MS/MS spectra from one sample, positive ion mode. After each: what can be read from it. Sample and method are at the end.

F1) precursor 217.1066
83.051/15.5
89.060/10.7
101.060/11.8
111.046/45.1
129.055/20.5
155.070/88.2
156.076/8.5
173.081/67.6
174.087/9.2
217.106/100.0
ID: By mass alone: 101.060 C5H9O2+, 89.060 C4H9O2+. Retention 4.7 min.

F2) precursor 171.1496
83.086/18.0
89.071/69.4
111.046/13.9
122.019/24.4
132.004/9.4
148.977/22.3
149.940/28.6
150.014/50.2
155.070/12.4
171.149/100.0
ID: Ion C9H19N2O+, likely [M+H]+ of C9H18N2O; structure open. Retention 4.7 min.

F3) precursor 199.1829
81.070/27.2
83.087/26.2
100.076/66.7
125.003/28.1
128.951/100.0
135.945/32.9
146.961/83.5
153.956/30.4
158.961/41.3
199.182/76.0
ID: By mass alone: 100.076 C5H10NO+, 81.070 C6H9+. Retention 4.7 min.

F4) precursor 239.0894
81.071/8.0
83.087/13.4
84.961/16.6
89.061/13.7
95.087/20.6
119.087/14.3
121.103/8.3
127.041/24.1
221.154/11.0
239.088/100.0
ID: Tentative composition C10H16NaO5+. This ion alone may not settle the call. Retention 4.7 min.

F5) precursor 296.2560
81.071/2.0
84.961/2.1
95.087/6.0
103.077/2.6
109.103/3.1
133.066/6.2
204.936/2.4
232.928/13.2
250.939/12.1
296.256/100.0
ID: Ion formula C16H35NNaO2+; adduct and structure open. This ion alone may not settle the call. Retention 4.7 min.

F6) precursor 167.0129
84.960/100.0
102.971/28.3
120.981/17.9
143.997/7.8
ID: Reads as inorganic or metal-containing ion. Retention 4.7 min.

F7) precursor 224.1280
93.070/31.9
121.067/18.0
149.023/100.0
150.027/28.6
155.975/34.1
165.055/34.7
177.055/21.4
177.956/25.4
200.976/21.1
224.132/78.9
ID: Neutral losses: C3H9N to 165.055. By mass alone: 93.070 C7H9+. Retention 4.7 min.

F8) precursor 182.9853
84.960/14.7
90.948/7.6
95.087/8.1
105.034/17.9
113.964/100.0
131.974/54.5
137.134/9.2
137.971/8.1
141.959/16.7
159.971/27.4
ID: Reads as inorganic or metal-containing ion. Retention 4.7 min.

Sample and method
Sample origin: Homo sapiens
Acquired on: Q Exactive
Preparation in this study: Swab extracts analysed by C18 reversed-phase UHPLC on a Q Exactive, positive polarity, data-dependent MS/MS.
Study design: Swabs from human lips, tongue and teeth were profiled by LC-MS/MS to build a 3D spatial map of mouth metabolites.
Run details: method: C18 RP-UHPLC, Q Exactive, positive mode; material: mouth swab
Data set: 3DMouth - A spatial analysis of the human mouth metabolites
